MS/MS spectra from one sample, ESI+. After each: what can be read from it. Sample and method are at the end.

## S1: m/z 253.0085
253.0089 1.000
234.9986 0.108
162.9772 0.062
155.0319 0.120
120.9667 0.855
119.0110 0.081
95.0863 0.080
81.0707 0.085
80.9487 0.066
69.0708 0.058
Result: Ion C5H11NaO8P+, likely [M+Na]+ of C5H11O8P; structure open. Retention 0.3 min.

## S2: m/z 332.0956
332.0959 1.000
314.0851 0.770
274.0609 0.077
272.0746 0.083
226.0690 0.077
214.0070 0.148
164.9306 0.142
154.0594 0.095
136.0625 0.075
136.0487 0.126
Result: The ion is C11H19NNaO9+. Retention 0.4 min.

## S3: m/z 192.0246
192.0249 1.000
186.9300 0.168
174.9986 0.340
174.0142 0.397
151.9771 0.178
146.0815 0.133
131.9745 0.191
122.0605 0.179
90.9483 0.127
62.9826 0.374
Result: Mass differences fit NH3 to 174.9986, H2O to 174.0142, C5H7NO3 to 62.9826. No formula scored well. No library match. Retention 0.4 min.

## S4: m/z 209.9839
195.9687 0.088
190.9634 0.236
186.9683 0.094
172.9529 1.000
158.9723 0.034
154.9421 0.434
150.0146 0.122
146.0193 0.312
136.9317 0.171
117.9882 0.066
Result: Likely inorganic or metal-containing ion. Retention 0.4 min.

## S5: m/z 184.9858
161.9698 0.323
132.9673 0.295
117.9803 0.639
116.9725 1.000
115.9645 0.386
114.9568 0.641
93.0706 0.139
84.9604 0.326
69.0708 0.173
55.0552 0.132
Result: Likely inorganic or metal-containing ion. Retention 0.4 min.

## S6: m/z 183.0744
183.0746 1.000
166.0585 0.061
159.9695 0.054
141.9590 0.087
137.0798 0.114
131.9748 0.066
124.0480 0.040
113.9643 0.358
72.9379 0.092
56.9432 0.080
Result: Likely inorganic or metal-containing ion. A better scan would help confirm this. Retention 0.3 min.

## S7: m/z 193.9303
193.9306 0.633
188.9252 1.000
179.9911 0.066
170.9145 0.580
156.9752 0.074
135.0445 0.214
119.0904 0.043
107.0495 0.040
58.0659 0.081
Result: Likely inorganic or metal-containing ion. Retention 0.4 min.

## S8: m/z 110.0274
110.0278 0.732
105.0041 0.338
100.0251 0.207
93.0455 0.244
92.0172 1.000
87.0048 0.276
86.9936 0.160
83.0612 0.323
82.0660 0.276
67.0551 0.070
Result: Best ion formula, uncertain: C2H8NO2S+. Retention 0.3 min.

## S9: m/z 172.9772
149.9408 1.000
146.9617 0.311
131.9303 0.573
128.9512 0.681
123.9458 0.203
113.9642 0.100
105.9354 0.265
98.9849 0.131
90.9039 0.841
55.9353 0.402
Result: Likely inorganic or metal-containing ion. Retention 0.4 min.

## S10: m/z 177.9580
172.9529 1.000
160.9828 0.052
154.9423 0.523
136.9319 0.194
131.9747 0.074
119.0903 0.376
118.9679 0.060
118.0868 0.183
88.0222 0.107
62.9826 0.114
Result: Likely inorganic or metal-containing ion. Retention 0.4 min.

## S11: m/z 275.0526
275.0535 0.096 "C7H16O9P+ precursor"
256.9804 0.088
184.9593 0.072
158.1181 0.503
144.1024 0.129
142.9485 0.241
124.9379 0.075
118.0868 0.077
113.0004 1.000 "CH6O4P+"
81.0343 0.089 "C5H5O+"
Result: [M+H]+ of C7H15O9P; best candidate, uncertain: COP(=O)(O)OC1C(O)C(O)C(O)C(O)C1O. Retention 0.4 min.
Candidates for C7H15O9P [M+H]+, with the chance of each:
- COP(=O)(O)OC1C(O)C(O)C(O)C(O)C1O 0.67
- other 0.33

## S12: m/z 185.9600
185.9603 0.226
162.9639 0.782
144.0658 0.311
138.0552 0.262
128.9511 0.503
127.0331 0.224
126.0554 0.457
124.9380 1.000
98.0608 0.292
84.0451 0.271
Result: Likely inorganic or metal-containing ion. A better scan would help confirm this. Retention 0.4 min.

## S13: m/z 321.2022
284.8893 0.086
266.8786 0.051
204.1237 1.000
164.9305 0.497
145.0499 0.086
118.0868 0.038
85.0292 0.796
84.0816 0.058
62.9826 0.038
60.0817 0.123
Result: Small ions: 85.0292 C4H5O2+, 84.0816 C5H10N+, 60.0817 C3H10N+. Possible markers: 85.0292 (the acylcarnitine marker). No formula scored well. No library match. Retention 0.3 min.

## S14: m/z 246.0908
246.0912 0.703 "C9H16N3O3S+ precursor"
202.1015 0.982 "C8H16N3OS+ loss of CO2"
143.0278 1.000 "C5H7N2OS+"
129.1028 0.094 "C6H13N2O+"
125.0173 0.903 "C5H5N2S+"
118.0868 0.548 "C5H12NO2+"
113.0352 0.105 "C4H5N2O2+"
98.0065 0.115 "C4H4NS+"
67.0425 0.824
60.0817 0.487 "C3H10N+"
Result: Tentatively C[N+](C)(C)C(Cc1cnc(SO)[nH]1)C(=O)O or a related isomer (C9H16N3O3S, [M]+). Likely class: Carboxylic acids and derivatives. Retention 0.4 min.
Candidates, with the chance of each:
- C[N+](C)(C)C(C(=O)[O-])C(O)c1c[nH]c(=S)[nH]1 as [M+H]+ 0.27
- C[N+](C)(C)C(Cc1cnc(SO)[nH]1)C(=O)O as [M]+ 0.21
- other 0.52

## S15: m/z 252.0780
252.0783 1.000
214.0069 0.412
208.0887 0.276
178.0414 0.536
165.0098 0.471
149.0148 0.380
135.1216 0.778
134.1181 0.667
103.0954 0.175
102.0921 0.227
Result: The ion is C9H15N3NaO2S+. This ion alone may not settle the call. Retention 0.3 min.

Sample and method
Organism or sample type: Mus musculus
Mass spectrometer: Q Exactive Plus
Preparation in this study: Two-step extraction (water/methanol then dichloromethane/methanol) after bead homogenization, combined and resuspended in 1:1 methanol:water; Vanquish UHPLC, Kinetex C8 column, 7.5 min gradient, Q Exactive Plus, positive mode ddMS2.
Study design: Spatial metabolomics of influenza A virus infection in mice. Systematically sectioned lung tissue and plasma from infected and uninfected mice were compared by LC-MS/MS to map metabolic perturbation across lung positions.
This injection: extract: methanol-water then dichloromethane-methanol; method: C8 reverse phase, positive polarity, ddMS2, Q Exactive Plus; treatment: uninfected control; latitude and longitude as deposited: 35.19 N, 97.44 W; health: healthy; material: lung tissue
Dataset: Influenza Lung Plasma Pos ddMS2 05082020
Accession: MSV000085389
